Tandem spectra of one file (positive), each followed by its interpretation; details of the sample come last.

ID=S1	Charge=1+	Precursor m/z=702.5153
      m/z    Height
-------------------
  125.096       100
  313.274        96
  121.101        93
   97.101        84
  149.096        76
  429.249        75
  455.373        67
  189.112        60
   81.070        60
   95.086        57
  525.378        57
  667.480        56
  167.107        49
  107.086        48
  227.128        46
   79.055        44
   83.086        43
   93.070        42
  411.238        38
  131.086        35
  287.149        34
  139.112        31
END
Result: Mass differences fit H2O + NH3 to 667.480. Best ion formula, uncertain: C38H72NO10+. Elutes at 8.1 min.

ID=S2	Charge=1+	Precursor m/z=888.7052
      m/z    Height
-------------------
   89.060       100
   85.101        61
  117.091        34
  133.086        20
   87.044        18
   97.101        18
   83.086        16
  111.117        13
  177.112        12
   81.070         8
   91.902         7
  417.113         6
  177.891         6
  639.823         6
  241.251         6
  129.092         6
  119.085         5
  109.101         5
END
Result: Ion C46H98NO14+, likely [M+NH4]+ of C46H94O14; structure open. Confidence 0.75. Elutes at 8.3 min.

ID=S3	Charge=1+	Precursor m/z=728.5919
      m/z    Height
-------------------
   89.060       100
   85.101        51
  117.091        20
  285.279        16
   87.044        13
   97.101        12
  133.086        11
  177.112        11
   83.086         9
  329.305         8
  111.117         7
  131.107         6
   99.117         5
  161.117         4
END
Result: Ion C38H82NO11+, likely [M+NH4]+ of C38H78O11; structure open. This scan alone may not settle the call. Confidence 0.83. Elutes at 8.0 min.

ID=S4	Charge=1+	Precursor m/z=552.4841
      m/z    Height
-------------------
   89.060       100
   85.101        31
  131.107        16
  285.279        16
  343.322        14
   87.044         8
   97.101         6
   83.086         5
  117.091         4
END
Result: Ion C30H66NO7+, likely [M+NH4]+ of C30H62O7; structure open. Confidence 0.95. Elutes at 8.3 min.
Possible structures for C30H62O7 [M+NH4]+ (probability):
  CCCCCCCCCCCCCCOCC(C)OCC(C)OCC(C)OCC(C)OCCOCCO (0.07)
  CCCCCCCCCCCCCCOCCOCCOCC(C)OCC(C)OCC(C)OCC(C)O (in silico) (0.04)
  something else (0.89)

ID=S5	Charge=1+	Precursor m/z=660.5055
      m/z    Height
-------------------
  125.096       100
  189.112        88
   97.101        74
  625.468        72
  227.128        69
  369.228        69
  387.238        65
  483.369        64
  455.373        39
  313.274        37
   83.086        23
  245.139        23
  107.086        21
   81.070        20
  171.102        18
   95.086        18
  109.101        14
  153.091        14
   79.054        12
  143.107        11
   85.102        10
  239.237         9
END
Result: Mass differences fit H2O + NH3 to 625.468. Best ion formula, uncertain: C36H70NO9+. Elutes at 8.2 min.

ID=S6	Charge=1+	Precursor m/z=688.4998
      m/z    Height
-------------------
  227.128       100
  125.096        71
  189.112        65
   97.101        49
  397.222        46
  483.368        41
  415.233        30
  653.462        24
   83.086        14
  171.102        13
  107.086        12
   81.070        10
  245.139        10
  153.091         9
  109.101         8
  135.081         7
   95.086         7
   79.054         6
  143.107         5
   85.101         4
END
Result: Mass differences fit H2O + NH3 to 653.462. Best ion formula, uncertain: C37H70NO10+. Elutes at 8.1 min.

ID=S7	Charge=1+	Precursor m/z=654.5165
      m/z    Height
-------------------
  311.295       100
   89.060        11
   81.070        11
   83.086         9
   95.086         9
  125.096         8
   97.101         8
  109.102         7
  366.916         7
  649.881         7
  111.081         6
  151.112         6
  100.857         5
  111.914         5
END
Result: Ion C34H72NO10+, likely [M+NH4]+ of C34H68O10; structure open. This scan alone may not settle the call. Confidence 0.88. Elutes at 8.1 min.
Possible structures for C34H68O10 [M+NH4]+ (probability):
  CCCCCCCCCCCCCCCCCC(=O)OCCOCCOCCOCCOCCOCCOCCOCCO (0.32)
  CCCCCCCCCCCCOCCOCCOCCOCCOCCOCCOCCOCCOC(=O)CCCCC (0.20)
  something else (0.48)

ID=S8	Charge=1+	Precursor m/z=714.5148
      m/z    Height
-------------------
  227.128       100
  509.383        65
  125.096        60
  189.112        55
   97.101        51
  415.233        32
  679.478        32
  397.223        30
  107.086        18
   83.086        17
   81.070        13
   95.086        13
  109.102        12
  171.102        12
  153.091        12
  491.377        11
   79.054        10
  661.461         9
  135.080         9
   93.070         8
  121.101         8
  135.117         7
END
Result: Mass differences fit H2O + NH3 to 679.478. Best ion formula, uncertain: C39H72NO10+. Elutes at 8.1 min.

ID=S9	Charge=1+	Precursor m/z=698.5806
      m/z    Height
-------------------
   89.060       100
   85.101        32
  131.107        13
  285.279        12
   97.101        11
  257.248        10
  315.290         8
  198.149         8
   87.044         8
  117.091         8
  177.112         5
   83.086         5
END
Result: Ion C37H80NO10+, likely [M+NH4]+ of C37H76O10; structure open. Confidence 0.82. Elutes at 8.3 min.
Possible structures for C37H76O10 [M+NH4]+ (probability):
  CCCCCCCCCCCCCCOCC(C)OCC(C)OCC(C)OCC(C)OCC(C)OCCOCCOCCOCCO (0.10)
  something else (0.90)

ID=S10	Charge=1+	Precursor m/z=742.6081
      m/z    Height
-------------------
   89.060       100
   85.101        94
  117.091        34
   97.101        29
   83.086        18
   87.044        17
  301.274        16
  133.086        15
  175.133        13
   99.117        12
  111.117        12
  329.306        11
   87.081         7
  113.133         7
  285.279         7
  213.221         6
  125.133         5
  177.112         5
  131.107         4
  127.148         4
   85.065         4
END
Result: Ion C39H84NO11+, likely [M+NH4]+ of C39H80O11; structure open. Confidence 0.87. Elutes at 8.2 min.

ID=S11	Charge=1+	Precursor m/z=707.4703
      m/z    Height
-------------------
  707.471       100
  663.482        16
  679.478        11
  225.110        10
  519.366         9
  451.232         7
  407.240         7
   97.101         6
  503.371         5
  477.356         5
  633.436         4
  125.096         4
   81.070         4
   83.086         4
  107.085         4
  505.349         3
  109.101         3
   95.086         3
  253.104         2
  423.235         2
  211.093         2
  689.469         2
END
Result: Mass differences fit CO2 to 663.482. Best ion formula, uncertain: C38H68NaO10+. Elutes at 8.2 min.

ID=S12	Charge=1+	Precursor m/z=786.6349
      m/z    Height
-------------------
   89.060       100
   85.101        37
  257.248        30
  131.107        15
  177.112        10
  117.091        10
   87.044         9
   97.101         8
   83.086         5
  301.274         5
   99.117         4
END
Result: [M+NH4]+ of C41H84O12; a weak lead is CCCCCCCCCCCCCCOCC(C)OCC(C)OCC(C)OCC(C)OCC(C)OCCOCCOCCOCCOCCOCCO or something close to it. Likely class: Organooxygen compounds. Confidence 0.51. Elutes at 8.1 min.
Possible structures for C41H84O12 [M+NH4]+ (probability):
  CCCCCCCCCCCCCCOCC(C)OCC(C)OCC(C)OCC(C)OCC(C)OCCOCCOCCOCCOCCOCCO (0.12)
  something else (0.88)

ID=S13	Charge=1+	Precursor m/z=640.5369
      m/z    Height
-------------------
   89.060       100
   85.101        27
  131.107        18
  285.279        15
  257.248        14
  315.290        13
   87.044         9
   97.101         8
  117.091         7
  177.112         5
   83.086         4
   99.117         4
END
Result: Ion C34H74NO9+, likely [M+NH4]+ of C34H70O9; structure open. Confidence 0.97. Elutes at 8.1 min.
Possible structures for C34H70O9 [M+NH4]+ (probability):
  CCCCCCCCCCCCOCC(C)OCC(C)OCC(C)OCC(C)OCC(C)OCC(C)OCCOCCO (0.10)
  something else (0.90)

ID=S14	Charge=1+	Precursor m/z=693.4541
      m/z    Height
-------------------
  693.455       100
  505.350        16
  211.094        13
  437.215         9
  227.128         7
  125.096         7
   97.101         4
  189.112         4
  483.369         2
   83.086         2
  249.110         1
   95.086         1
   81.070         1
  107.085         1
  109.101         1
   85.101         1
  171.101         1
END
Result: Best ion formula, uncertain: C37H66NaO10+. Elutes at 8.1 min.

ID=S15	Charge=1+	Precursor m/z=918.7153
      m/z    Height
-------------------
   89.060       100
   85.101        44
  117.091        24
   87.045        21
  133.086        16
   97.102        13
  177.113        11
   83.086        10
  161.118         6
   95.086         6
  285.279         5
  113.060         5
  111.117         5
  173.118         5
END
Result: By mass alone: 117.091 C6H13O2+, 89.060 C4H9O2+, 85.101 C6H13+. Often a marker: 89.060 (polyethylene glycol unit); isomers are possible. Formula: undetermined. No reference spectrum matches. Elutes at 8.1 min.

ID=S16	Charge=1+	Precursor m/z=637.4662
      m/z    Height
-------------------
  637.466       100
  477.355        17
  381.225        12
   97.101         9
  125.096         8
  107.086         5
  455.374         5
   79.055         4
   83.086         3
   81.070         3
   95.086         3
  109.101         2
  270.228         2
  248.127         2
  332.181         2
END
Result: Best ion formula, uncertain: C35H66NaO8+. Elutes at 8.3 min.

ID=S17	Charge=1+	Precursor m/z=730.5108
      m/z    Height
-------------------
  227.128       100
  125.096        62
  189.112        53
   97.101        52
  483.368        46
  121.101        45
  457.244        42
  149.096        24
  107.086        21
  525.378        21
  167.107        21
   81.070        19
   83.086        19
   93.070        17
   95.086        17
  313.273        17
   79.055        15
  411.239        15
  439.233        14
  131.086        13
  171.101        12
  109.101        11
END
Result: By mass alone: 149.096 C10H13O+, 107.086 C8H11+, 97.101 C7H13+. Ranked ion formulas (unconfirmed): C39H72NO11+ (97% of fragment height). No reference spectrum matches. Elutes at 8.1 min.

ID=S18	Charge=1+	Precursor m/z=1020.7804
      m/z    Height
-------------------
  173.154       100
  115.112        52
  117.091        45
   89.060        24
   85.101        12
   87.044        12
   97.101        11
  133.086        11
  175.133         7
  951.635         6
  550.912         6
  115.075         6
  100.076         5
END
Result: Best ion formula, uncertain: C52H110NO17+. Confidence 0.55. Elutes at 8.2 min.
Possible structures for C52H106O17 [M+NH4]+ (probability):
  CCCCOCC(C)OCC(C)OCC(C)OCC(C)OCC(C)OCC(C)OCC(C)OCC(C)OCC(C)OCC(C)OCC(C)OCC(C)OCC(C)OCC(C)OCC(C)OCC(C)O (0.31)
  something else (0.69)

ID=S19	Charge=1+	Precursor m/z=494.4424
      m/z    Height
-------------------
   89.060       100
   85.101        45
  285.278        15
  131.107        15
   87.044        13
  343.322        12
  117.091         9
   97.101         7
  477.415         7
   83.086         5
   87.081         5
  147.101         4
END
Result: [M+NH4]+ of C27H56O6; a weak lead is CCCCCCCCCCCCCCOCC(C)OCC(C)OCC(C)OCCOCCO or something close to it. Confidence 0.51. Elutes at 8.1 min.
Possible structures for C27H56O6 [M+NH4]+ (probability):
  CCCCCCCCCCCCCCOCC(C)OCC(C)OCC(C)OCCOCCO (0.25)
  CCCCCCCCCCCCCCOCCOCCOCC(C)OCCOCCOCC (in silico) (0.04)
  something else (0.71)

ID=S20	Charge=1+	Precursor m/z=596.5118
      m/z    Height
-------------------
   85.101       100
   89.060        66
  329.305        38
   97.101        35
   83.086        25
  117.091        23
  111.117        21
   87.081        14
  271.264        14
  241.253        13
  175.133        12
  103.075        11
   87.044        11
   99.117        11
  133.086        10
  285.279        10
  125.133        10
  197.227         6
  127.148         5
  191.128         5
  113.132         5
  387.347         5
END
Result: [M+NH4]+ of C32H66O8; a weak lead is CCCCCCCCCCCCCCCOCC(C)OCC(C)OCC(C)OCCOCCOCCOCCO or something close to it. Likely class: Organooxygen compounds. Confidence 0.51. Elutes at 8.2 min.

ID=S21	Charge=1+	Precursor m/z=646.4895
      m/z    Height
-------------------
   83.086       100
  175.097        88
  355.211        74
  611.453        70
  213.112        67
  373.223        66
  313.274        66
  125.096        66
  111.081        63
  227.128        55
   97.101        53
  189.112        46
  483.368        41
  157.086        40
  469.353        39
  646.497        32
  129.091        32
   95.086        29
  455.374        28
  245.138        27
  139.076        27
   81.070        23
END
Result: Mass differences fit H2O + NH3 to 611.453. Best ion formula, uncertain: C35H68NO9+. Elutes at 8.1 min.

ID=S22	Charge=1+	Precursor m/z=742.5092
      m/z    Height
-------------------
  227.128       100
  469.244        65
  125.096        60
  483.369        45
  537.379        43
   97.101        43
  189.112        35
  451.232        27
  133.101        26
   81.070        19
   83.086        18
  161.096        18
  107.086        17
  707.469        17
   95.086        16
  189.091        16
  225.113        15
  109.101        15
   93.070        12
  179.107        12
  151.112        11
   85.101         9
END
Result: By mass alone: 133.101 C10H13+, 97.101 C7H13+, 81.070 C6H9+. Ranked ion formulas (unconfirmed): C40H72NO11+ (91% of fragment height). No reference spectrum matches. Elutes at 8.1 min.

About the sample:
Study organism: Homo sapiens
Acquired on: Q Exactive
Preparation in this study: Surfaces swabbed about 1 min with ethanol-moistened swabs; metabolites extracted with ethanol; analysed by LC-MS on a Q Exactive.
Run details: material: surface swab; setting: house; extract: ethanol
Project: Homechem LCMS data
Tags: human habitat, house, surfaces, kitchen, bathroom, living room
